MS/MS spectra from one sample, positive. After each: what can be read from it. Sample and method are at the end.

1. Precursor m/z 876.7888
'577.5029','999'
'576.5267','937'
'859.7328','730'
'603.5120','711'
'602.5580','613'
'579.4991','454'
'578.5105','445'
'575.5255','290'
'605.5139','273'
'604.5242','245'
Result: Tentative composition C55H104NO6+. What was isolated is the M+2 isotope of that ion. RT = 1655 s

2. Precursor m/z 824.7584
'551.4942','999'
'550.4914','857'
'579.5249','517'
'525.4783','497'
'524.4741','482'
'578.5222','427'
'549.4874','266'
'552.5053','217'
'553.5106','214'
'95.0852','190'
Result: Tentative composition C51H100NO6+. What was isolated is the M+2 isotope of that ion. RT = 1655 s

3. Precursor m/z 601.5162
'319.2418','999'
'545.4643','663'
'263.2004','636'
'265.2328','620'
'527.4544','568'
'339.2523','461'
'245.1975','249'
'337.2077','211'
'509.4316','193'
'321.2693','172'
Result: Tentative composition C39H69O4+. This scan alone may not settle the call. Some main peaks are unassigned, so the spectrum may be mixed. RT = 1659 s

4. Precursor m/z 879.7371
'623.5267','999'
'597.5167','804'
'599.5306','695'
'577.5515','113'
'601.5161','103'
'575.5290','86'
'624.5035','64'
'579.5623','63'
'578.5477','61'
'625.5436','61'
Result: Ion formula C55H100NaO6+; adduct and structure open. This scan alone may not settle the call. RT = 1659 s

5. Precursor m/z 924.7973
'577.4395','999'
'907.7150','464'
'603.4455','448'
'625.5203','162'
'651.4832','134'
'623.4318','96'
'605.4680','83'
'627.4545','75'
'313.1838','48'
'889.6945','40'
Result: Tentative composition C59H106NO6+. Some main peaks are unassigned, so the spectrum may be mixed. RT = 1661 s

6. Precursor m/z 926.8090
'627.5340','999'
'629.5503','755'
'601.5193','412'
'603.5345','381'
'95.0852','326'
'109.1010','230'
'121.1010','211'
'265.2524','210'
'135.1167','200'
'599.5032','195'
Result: Tentative composition C59H108NO6+. RT = 1661 s

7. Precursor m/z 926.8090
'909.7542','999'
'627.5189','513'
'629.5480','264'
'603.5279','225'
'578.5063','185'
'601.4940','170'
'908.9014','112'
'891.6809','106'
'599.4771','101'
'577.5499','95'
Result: Tentative composition C59H106NO6+. What was isolated is the M+2 isotope of that ion. RT = 1661 s

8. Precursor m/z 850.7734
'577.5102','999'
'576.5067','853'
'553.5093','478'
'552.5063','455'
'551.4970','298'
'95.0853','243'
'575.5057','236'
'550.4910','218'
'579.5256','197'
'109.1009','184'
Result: Ion formula C53H102NO6+; adduct and structure open. What was isolated is the M+2 isotope of that ion. RT = 1663 s

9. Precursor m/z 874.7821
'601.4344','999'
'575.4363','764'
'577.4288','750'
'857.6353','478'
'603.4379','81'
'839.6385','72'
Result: Ion formula C55H104NO6+; adduct and structure open. This scan alone may not settle the call. Some main peaks are unassigned, so the spectrum may be mixed. RT = 1664 s

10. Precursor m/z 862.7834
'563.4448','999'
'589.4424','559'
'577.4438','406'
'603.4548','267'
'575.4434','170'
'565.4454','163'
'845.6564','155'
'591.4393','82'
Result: Ion formula C54H104NO6+; adduct and structure open. This scan alone may not settle the call. Some main peaks are unassigned, so the spectrum may be mixed. RT = 1667 s

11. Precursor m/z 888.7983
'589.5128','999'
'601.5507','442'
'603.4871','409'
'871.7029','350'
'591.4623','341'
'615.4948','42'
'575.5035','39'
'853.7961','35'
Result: Tentative composition C56H106NO6+. Some main peaks are unassigned, so the spectrum may be mixed. RT = 1667 s

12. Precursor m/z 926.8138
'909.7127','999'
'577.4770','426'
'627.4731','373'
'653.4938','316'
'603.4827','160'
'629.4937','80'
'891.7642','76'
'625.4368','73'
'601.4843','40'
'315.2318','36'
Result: Ion formula C59H108NO6+; adduct and structure open. This scan alone may not settle the call. Some main peaks are unassigned, so the spectrum may be mixed. RT = 1669 s

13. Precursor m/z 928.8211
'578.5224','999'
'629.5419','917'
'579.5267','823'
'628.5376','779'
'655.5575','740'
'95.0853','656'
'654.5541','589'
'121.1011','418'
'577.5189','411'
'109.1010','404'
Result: Ion formula C59H108NO6+; adduct and structure open. What was isolated is the M+2 isotope of that ion. RT = 1670 s

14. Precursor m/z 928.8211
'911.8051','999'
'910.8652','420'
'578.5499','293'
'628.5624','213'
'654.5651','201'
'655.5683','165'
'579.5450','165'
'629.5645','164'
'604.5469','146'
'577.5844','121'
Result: Ion formula C59H108NO6+; adduct and structure open. What was isolated is the M+2 isotope of that ion. RT = 1671 s

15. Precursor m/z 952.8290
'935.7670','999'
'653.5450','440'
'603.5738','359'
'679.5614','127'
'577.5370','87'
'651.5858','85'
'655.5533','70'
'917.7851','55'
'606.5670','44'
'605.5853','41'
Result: Ion formula C61H110NO6+; adduct and structure open. Some main peaks are unassigned, so the spectrum may be mixed. RT = 1671 s

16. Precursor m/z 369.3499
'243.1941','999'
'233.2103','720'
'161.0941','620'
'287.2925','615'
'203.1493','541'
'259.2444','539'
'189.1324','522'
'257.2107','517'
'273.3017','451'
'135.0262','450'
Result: Ion formula C27H45+; adduct and structure open. This scan alone may not settle the call. Some main peaks are unassigned, so the spectrum may be mixed. RT = 1673 s

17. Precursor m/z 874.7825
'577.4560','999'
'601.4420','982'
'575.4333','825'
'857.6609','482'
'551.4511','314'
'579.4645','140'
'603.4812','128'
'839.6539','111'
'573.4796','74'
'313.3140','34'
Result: Ion formula C55H104NO6+; adduct and structure open. This scan alone may not settle the call. Some main peaks are unassigned, so the spectrum may be mixed. RT = 1673 s

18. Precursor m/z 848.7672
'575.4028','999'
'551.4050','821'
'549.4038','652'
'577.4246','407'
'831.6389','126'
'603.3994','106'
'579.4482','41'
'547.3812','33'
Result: Tentative composition C53H102NO6+. Some main peaks are unassigned, so the spectrum may be mixed. RT = 1674 s

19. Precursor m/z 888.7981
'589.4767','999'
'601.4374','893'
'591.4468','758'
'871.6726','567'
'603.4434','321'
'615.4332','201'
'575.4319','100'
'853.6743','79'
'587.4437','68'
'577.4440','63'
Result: Tentative composition C56H106NO6+. Some main peaks are unassigned, so the spectrum may be mixed. RT = 1675 s

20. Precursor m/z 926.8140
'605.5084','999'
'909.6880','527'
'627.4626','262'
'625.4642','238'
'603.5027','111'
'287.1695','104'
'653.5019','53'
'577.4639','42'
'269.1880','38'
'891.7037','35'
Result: Ion formula C59H108NO6+; adduct and structure open. This scan alone may not settle the call. RT = 1677 s

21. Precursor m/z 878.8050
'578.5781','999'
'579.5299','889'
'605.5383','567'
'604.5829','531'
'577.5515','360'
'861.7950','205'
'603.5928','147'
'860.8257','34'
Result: Tentative composition C55H106NO6+. What was isolated is the M+2 isotope of that ion. RT = 1679 s

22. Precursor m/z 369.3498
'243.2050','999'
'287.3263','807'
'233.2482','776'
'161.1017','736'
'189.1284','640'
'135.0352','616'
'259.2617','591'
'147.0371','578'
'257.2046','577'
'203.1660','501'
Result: Tentative composition C27H45+. This scan alone may not settle the call. Some main peaks are unassigned, so the spectrum may be mixed. RT = 1682 s

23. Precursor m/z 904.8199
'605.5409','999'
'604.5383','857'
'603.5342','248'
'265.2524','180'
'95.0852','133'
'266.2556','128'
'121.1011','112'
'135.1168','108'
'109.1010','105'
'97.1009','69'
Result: Ion formula C57H108NO6+; adduct and structure open. What was isolated is the M+2 isotope of that ion. RT = 1682 s

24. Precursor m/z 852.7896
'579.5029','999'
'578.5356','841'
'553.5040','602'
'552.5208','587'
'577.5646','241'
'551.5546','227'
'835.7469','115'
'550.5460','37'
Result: Tentative composition C53H104NO6+. What was isolated is the M+2 isotope of that ion. RT = 1682 s

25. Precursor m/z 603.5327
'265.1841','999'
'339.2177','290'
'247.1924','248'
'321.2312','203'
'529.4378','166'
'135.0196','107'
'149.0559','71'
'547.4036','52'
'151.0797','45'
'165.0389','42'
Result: Ion formula C39H71O4+; adduct and structure open. This scan alone may not settle the call. Some main peaks are unassigned, so the spectrum may be mixed. RT = 1684 s

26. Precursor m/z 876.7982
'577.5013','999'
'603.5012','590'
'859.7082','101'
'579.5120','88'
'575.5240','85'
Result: Ion formula C55H106NO6+; adduct and structure open. This scan alone may not settle the call. RT = 1688 s

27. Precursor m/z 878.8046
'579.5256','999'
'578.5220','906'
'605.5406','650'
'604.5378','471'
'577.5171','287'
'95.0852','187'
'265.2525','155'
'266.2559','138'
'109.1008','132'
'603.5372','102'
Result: Tentative composition C55H106NO6+. What was isolated is the M+2 isotope of that ion. RT = 1688 s

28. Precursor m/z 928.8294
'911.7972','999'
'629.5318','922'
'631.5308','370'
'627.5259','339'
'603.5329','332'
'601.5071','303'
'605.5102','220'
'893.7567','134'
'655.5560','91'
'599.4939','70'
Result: Tentative composition C59H110NO6+. RT = 1690 s

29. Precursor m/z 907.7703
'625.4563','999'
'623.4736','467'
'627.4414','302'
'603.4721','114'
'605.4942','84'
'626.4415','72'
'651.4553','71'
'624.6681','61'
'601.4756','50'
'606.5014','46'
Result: Ion formula C57H104NaO6+; adduct and structure open. This scan alone may not settle the call. Some main peaks are unassigned, so the spectrum may be mixed. RT = 1691 s

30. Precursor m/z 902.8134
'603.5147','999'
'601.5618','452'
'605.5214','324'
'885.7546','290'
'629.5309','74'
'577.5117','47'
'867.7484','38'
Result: Tentative composition C57H108NO6+. Some main peaks are unassigned, so the spectrum may be mixed. RT = 1692 s

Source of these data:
Mass spectrometer: LTQ Velos ETD
Method: LC-MS/MS lipidomics positive mode
Run type: pooled QC
Project: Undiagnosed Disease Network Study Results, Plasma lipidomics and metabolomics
Keywords: metabolomics, lipidomics, rare disease, undiagnosed diseases, plasma
